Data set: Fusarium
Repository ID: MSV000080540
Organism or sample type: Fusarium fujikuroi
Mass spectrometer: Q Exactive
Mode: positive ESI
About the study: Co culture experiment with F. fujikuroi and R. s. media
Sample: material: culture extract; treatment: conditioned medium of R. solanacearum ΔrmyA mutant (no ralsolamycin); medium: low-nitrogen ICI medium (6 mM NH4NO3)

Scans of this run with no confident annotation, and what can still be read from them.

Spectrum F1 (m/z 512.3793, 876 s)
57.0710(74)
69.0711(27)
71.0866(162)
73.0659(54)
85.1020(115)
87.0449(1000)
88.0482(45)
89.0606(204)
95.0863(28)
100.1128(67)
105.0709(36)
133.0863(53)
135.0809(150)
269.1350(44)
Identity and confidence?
Ranked ion formulas (unconfirmed): C25H54NO9+ (67% of fragment height). Assuming C25H54NO9+: fragments: 135.0809 C9H11O+, 133.0863 C6H13O3+, 89.0606 C4H9O2+, 87.0449 C4H7O2+, 85.1020 C6H13+, 73.0659 C4H9O+, 71.0866 C5H11+, 57.0710 C4H9+.

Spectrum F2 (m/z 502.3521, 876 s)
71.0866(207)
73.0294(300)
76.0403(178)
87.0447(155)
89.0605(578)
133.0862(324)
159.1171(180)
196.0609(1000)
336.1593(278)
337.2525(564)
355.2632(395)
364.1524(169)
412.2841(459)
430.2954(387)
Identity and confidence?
Tentative composition C30H48NO5+. A better scan would help confirm this. (p = 0.78).
Assigned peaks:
  71.0866 C5H11+
  73.0294 C3H5O2+
  76.0403 C2H6NO2+
  87.0447 C4H7O2+
  159.1171 C12H15+
  196.0609 C9H10NO4+
  337.2525 C24H33O+
  355.2632 C24H35O2+
  430.2954 C26H40NO4+ (loss of C4H8O)

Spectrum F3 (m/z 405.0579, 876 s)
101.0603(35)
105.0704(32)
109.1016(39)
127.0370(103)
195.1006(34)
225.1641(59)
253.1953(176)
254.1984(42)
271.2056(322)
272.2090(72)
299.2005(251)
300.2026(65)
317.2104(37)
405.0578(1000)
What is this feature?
Small ions: 109.1016 C8H13+, 105.0704 C8H9+, 101.0603 C5H9O2+.

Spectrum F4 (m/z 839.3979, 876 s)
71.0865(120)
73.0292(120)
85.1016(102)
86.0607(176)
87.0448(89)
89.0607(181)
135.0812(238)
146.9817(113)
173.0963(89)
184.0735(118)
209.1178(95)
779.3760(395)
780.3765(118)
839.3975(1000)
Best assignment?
Small ions: 135.0812 C9H11O+, 89.0607 C4H9O2+, 87.0448 C4H7O2+, 86.0607 C4H8NO+, 85.1016 C6H13+, 73.0292 C3H5O2+, 71.0865 C5H11+.

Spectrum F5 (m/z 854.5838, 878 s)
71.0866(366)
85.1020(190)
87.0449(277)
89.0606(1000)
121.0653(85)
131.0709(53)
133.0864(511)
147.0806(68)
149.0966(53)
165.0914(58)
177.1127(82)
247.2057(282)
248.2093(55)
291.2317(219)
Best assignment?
Tentatively CCCCCCCCCc1ccc(OCCOCCOCCOCCOCCOCCOCCOCCOCCOCCOCCOCCOCCOCCO)cc1 or a related isomer (C43H80O15, [M+NH4]+). Class: Phenol ethers. (p = 0.52).
Candidates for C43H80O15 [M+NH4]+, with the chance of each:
  CCCCCCCCCc1ccc(OCCOCCOCCOCCOCCOCCOCCOCCOCCOCCOCCOCCOCCOCCO)cc1: 0.33
  CCC(C)CCC(CC)c1ccc(OCCOCCOCCOCCOCCOCCOCCOCCOCCOCCOCCOCCOCCOCCO)cc1: 0.06
  CCCCCCC(C)(C)c1ccc(OCCOCCOCCOCCOCCOCCOCCOCCOCCOCCOCCOCCOCCOCCO)cc1: 0.04
  not listed: 0.57
Assigned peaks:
  71.0866 C5H11+
  85.1020 C6H13+
  87.0449 C4H7O2+
  89.0606 C4H9O2+
  121.0653 C8H9O+
  131.0709 C6H11O3+
  133.0864 C6H13O3+
  147.0806 C10H11O+
  149.0966 C10H13O+
  165.0914 C10H13O2+
  177.1127 C8H17O4+
  247.2057 C17H27O+
  291.2317 C19H31O2+

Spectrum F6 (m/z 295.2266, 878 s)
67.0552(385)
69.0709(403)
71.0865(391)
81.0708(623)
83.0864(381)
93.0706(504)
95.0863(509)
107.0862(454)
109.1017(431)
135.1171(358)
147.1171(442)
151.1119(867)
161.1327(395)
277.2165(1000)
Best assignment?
Ion C18H31O3+, likely [M+H]+ of C18H30O3; structure open. (p = 0.81).
Assigned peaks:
  67.0552 C5H7+
  69.0709 C5H9+
  71.0865 C5H11+
  81.0708 C6H9+
  83.0864 C6H11+
  93.0706 C7H9+
  95.0863 C7H11+
  107.0862 C8H11+
  109.1017 C8H13+
  135.1171 C10H15+
  147.1171 C11H15+
  151.1119 C10H15O+
  161.1327 C12H17+
  277.2165 C18H29O2+ (loss of H2O)

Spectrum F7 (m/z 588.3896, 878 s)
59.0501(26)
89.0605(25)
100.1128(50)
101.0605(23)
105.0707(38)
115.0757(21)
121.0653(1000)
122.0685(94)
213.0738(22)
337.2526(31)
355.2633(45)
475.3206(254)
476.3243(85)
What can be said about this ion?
Ion C34H54NO7+, likely [M+NH4]+ of C34H50O7; structure open. (p = 0.73).
Candidates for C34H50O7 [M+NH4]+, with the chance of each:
  COc1ccc(COC(=O)CCC(C)C2CCC3C4C(OC(C)=O)CC5CC(O)CCC5(C)C4CC(O)C23C)cc1 (in silico): 0.08
  COc1ccc(COC(=O)CCC(C)C2CCC3C4C(O)CC5CC(OC(C)=O)CCC5(C)C4CC(O)C23C)cc1 (in silico): 0.04
  not listed: 0.88
Assigned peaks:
  121.0653 C8H9O+
  355.2633 C24H35O2+
  475.3206 C32H43O3+

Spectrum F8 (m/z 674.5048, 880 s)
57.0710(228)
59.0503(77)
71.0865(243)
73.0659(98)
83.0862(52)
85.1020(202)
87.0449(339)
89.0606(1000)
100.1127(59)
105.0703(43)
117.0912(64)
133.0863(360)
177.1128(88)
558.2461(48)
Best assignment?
Tentatively CCCCCCCCCCCOCCOCCOCCOCCOCCOCCOCCOCCOCCOCCOCCO or a related isomer (C33H68O12, [M+NH4]+). (p = 0.64).
Candidates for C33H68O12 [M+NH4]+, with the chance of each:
  CCCCCCCCCCCOCCOCCOCCOCCOCCOCCOCCOCCOCCOCCOCCO: 0.64
  not listed: 0.36
Assigned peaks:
  57.0710 C4H9+
  59.0503 C3H7O+
  71.0865 C5H11+
  73.0659 C4H9O+
  83.0862 C6H11+
  85.1020 C6H13+
  87.0449 C4H7O2+
  89.0606 C4H9O2+
  105.0703 C8H9+
  117.0912 C6H13O2+
  133.0863 C6H13O3+
  177.1128 C8H17O4+

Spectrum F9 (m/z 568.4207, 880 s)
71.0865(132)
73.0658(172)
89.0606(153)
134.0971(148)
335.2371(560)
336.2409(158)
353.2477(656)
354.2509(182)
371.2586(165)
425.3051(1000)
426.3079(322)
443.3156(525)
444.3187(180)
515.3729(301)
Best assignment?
Ion C32H58NO7+, likely [M+NH4]+ of C32H54O7; structure open. Some main peaks are unassigned, so the spectrum may be mixed.

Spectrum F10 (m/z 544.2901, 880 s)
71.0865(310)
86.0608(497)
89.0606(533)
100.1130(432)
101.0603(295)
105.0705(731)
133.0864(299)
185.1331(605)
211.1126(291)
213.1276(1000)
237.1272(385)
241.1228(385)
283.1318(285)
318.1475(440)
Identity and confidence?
Tentative composition C30H42NO8+. (p = 0.51).
Assigned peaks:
  71.0865 C5H11+
  86.0608 C4H8NO+
  100.1130 C6H14N+
  101.0603 C5H9O2+
  105.0705 C8H9+
  185.1331 C14H17+
  211.1126 C15H15O+
  213.1276 C15H17O+
  237.1272 C17H17O+
  241.1228 C16H17O2+
  318.1475 C18H22O5+•

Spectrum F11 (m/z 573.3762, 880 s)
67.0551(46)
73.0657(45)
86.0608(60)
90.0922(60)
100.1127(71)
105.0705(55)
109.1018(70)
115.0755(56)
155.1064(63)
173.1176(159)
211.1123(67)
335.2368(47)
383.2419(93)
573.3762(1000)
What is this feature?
Ion C32H54NaO7+, likely [M+Na]+ of C32H54O7; structure open. This ion alone may not settle the call. (p = 0.81).
Assigned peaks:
  67.0551 C5H7+
  73.0657 C4H9O+
  105.0705 C8H9+
  109.1018 C8H13+
  115.0755 C6H11O2+
  155.1064 C9H15O2+
  173.1176 C9H17O3+
  211.1123 C15H15O+
  335.2368 C22H32NaO+
  383.2419 C19H36NaO6+
  573.3762 C32H54NaO7+ (precursor)

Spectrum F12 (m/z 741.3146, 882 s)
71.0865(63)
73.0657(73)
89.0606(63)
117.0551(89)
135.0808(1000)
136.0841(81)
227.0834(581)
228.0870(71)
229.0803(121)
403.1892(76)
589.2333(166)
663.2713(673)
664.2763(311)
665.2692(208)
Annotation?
Mass differences fit C6H6 to 663.2713. Small ions: 135.0808 C9H11O+, 117.0551 C5H9O3+, 89.0606 C4H9O2+, 73.0657 C4H9O+, 71.0865 C5H11+.

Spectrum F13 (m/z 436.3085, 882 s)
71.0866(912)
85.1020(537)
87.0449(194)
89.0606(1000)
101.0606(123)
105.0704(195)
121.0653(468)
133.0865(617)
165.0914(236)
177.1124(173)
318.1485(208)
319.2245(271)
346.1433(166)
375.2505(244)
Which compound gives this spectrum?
Small ions: 133.0865 C6H13O3+, 121.0653 C8H9O+, 105.0704 C8H9+, 101.0606 C5H9O2+, 89.0606 C4H9O2+, 87.0449 C4H7O2+, 85.1020 C6H13+. Ranked ion formulas (unconfirmed): C22H46NO5S+ (59% of fragment height).

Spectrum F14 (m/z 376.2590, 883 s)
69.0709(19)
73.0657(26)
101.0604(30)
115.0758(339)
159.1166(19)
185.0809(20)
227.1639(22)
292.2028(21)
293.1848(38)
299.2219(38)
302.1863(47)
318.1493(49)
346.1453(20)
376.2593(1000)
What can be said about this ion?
Tentatively CC(C)(C)C(=O)Nc1cc(NC(=O)C(C)(C)C)cc(NC(=O)C(C)(C)C)c1 or a related isomer (C21H33N3O3, [M+H]+). (p = 0.51).
Candidates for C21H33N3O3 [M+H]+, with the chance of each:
  CC(C)(C)C(=O)Nc1cc(NC(=O)C(C)(C)C)cc(NC(=O)C(C)(C)C)c1: 0.22
  not listed: 0.78
Assigned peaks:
  69.0709 C5H9+
  73.0657 C4H9O+
  101.0604 C5H9O2+
  115.0758 C6H11O2+
  159.1166 C12H15+
  292.2028 C16H26N3O2+ (loss of C5H8O)
  302.1863 C17H24N3O2+ (loss of C4H10O)
  376.2593 C21H34N3O3+ (precursor)

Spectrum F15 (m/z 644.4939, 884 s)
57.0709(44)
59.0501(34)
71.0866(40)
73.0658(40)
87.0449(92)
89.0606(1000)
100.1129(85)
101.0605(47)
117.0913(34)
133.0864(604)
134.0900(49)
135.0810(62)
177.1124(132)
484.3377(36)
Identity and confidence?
Ion C32H70NO11+, likely [M+NH4]+ of C32H66O11; structure open. Class: Organooxygen compounds. (p = 0.86).
Candidates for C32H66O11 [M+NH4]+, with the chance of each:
  CCCCCCCCCCCCOCCOCCOCCOCCOCCOCCOCCOCCOCCOCCO: 0.37
  CC(C)CC(C)CC(CC(C)C)OCCOCCOCCOCCOCCOCCOCCOCCOCCOCCO: 0.06
  CCCCCCCCCCC(C)OCCOCCOCCOCCOCCOCCOCCOCCOCCOCCO (in silico): 0.04
  not listed: 0.53
Assigned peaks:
  57.0709 C4H9+
  71.0866 C5H11+
  73.0658 C4H9O+
  87.0449 C4H7O2+
  89.0606 C4H9O2+
  101.0605 C5H9O2+
  133.0864 C6H13O3+
  135.0810 C9H11O+
  177.1124 C8H17O4+

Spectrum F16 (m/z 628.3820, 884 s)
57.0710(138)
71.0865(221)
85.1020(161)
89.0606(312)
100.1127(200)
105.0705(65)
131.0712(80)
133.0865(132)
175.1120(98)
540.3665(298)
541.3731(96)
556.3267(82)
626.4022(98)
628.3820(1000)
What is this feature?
Tentative composition C34H55NNaO8+. This ion alone may not settle the call. (p = 0.76).
Assigned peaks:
  57.0710 C4H9+
  71.0865 C5H11+
  85.1020 C6H13+
  100.1127 C6H14N+
  105.0705 C8H9+
  131.0712 C6H11O3+
  175.1120 C12H15O+
  540.3665 C31H51NNaO5+ (loss of C3H4O3)
  628.3820 C34H55NNaO8+ (precursor)

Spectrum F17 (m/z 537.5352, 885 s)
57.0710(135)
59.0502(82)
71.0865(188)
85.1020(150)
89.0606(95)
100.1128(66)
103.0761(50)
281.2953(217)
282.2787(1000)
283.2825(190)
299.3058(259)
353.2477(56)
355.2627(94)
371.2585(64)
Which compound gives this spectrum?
Ion C34H69N2O2+, likely [M+H]+ of C34H68N2O2; structure open.

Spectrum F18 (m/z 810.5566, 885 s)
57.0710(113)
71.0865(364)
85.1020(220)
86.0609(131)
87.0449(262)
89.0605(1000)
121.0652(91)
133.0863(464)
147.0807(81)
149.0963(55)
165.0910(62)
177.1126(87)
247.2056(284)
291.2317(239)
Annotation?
Tentatively CCCCCCCCCc1ccc(OCCOCCOCCOCCOCCOCCOCCOCCOCCOCCOCCOCCOCCO)cc1 or a related isomer (C41H76O14, [M+NH4]+). (p = 0.52).
Candidates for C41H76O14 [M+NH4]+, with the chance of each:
  CCCCCCCCCc1ccc(OCCOCCOCCOCCOCCOCCOCCOCCOCCOCCOCCOCCOCCO)cc1: 0.23
  CCCCCCC(C)(C)c1ccc(OCCOCCOCCOCCOCCOCCOCCOCCOCCOCCOCCOCCOCCO)cc1: 0.05
  CCC(C)CCC(CC)c1ccc(OCCOCCOCCOCCOCCOCCOCCOCCOCCOCCOCCOCCOCCO)cc1: 0.05
  CCCCCC(C)(CC)c1ccc(OCCOCCOCCOCCOCCOCCOCCOCCOCCOCCOCCOCCOCCO)cc1: 0.03
  not listed: 0.64
Assigned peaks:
  57.0710 C4H9+
  71.0865 C5H11+
  85.1020 C6H13+
  87.0449 C4H7O2+
  89.0605 C4H9O2+
  121.0652 C8H9O+
  133.0863 C6H13O3+
  147.0807 C10H11O+
  149.0963 C10H13O+
  165.0910 C10H13O2+
  177.1126 C8H17O4+
  247.2056 C17H27O+
  291.2317 C19H31O2+

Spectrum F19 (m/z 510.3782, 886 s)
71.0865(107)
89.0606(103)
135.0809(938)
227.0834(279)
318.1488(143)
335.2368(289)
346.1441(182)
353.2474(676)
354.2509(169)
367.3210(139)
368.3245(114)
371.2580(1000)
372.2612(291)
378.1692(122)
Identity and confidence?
Ion C29H52NO6+, likely [M+NH4]+ of C29H48O6; structure open. Some main peaks are unassigned, so the spectrum may be mixed.

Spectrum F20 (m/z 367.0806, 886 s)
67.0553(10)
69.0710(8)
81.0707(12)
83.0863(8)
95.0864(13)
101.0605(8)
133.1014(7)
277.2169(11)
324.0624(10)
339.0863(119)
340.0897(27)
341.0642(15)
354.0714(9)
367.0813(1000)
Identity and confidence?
Mass differences fit CO to 339.0863. Small ions: 133.1014 C10H13+, 101.0605 C5H9O2+, 95.0864 C7H11+, 83.0863 C6H11+, 81.0707 C6H9+.

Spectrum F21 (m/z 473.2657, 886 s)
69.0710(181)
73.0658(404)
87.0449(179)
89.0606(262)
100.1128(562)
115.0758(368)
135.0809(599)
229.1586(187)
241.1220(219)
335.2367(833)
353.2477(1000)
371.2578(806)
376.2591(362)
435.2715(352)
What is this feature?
Small ions: 135.0809 C9H11O+, 115.0758 C6H11O2+, 100.1128 C6H14N+, 89.0606 C4H9O2+, 87.0449 C4H7O2+, 73.0658 C4H9O+.

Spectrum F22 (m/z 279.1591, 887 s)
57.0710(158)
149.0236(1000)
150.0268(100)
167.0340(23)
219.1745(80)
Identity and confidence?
Tentatively Dibutyl phthalate, CCCCOC(=O)c1ccccc1C(=O)OCCCC or a related isomer (C16H22O4, [M+H]+). Class: Benzene and substituted derivatives. (p = 0.67).
Candidates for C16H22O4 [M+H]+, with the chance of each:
  Dibutyl phthalate, CCCCOC(=O)c1ccccc1C(=O)OCCCC: 0.67
  Diisobutyl phthalate, CC(C)COC(=O)c1ccccc1C(=O)OCC(C)C: 0.08
  not listed: 0.25
Assigned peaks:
  57.0710 C4H9+
  149.0236 C8H5O3+

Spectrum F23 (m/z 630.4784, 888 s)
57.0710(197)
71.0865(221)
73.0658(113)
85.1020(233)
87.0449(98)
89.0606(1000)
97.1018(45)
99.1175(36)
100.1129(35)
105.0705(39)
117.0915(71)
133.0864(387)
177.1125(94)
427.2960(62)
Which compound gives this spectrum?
Tentatively CCCCCCCCCCCOCCOCCOCCOCCOCCOCCOCCOCCOCCOCCO or a related isomer (C31H64O11, [M+NH4]+). (p = 0.59).
Candidates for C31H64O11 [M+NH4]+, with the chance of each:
  CCCCCCCCCCCOCCOCCOCCOCCOCCOCCOCCOCCOCCOCCO: 0.59
  not listed: 0.41
Assigned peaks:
  57.0710 C4H9+
  71.0865 C5H11+
  73.0658 C4H9O+
  85.1020 C6H13+
  87.0449 C4H7O2+
  89.0606 C4H9O2+
  97.1018 C7H13+
  117.0915 C6H13O2+
  133.0864 C6H13O3+
  177.1125 C8H17O4+

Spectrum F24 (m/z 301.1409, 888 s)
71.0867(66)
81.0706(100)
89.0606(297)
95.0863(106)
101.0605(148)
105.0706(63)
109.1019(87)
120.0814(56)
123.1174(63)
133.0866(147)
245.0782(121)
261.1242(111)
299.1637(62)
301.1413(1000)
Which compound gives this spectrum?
Mass differences fit C4H8 to 245.0782. Small ions: 133.0866 C6H13O3+, 123.1174 C9H15+, 120.0814 C8H10N+, 109.1019 C8H13+, 105.0706 C8H9+, 101.0605 C5H9O2+, 95.0863 C7H11+, 89.0606 C4H9O2+, 81.0706 C6H9+. Ranked ion formulas (unconfirmed): C11H26O7P+ (74% of fragment height).

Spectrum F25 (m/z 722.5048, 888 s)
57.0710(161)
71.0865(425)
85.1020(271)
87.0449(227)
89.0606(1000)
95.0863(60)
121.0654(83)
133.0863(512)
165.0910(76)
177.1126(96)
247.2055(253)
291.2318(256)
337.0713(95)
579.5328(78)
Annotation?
Tentatively CCCCCCCCCc1ccc(OCCOCCOCCOCCOCCOCCOCCOCCOCCOCCOCCO)cc1 or a related isomer (C37H68O12, [M+NH4]+). (p = 0.52).
Candidates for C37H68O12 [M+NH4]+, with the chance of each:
  CCCCCCCCCc1ccc(OCCOCCOCCOCCOCCOCCOCCOCCOCCOCCOCCO)cc1: 0.37
  CCCCCCC(C)(C)c1ccc(OCCOCCOCCOCCOCCOCCOCCOCCOCCOCCOCCO)cc1: 0.11
  CCC(C)CCC(CC)c1ccc(OCCOCCOCCOCCOCCOCCOCCOCCOCCOCCOCCO)cc1: 0.06
  not listed: 0.46
Assigned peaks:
  57.0710 C4H9+
  71.0865 C5H11+
  85.1020 C6H13+
  87.0449 C4H7O2+
  89.0606 C4H9O2+
  95.0863 C7H11+
  121.0654 C8H9O+
  133.0863 C6H13O3+
  165.0910 C10H13O2+
  177.1126 C8H17O4+
  247.2055 C17H27O+
  291.2318 C19H31O2+

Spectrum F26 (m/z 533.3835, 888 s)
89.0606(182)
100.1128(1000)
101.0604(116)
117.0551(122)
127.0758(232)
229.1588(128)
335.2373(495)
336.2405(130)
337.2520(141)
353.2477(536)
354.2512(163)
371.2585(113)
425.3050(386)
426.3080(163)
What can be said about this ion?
Ion formula C32H53O6+; adduct and structure open. Some main peaks are unassigned, so the spectrum may be mixed.

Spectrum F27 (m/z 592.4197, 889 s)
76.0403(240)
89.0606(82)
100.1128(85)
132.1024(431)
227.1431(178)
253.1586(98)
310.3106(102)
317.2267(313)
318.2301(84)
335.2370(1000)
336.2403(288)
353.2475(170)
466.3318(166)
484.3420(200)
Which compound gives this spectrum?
Ion C34H58NO7+, likely [M+H]+ of C34H57NO7; structure open. (p = 0.85).
Assigned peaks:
  76.0403 C2H6NO2+
  100.1128 C6H14N+
  132.1024 C6H14NO2+
  227.1431 C16H19O+
  253.1586 C18H21O+
  310.3106 C20H40NO+
  317.2267 C24H29+
  466.3318 C27H46O6+•
  484.3420 C27H48O7+•

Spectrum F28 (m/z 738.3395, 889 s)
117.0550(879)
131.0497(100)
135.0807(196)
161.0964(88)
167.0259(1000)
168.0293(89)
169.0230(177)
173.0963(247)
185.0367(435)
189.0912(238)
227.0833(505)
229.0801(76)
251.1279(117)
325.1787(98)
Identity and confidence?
Small ions: 117.0550 C5H9O3+.

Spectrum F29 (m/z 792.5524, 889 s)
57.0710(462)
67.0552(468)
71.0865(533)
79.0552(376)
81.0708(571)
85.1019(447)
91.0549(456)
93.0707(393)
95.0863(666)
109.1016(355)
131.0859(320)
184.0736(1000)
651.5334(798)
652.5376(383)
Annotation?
Tentative composition C45H79NO8P+. (p = 0.85).
Assigned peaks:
  57.0710 C4H9+
  67.0552 C5H7+
  71.0865 C5H11+
  79.0552 C6H7+
  81.0708 C6H9+
  85.1019 C6H13+
  91.0549 C7H7+
  93.0707 C7H9+
  95.0863 C7H11+
  109.1016 C8H13+
  131.0859 C10H11+
  184.0736 C5H15NO4P+
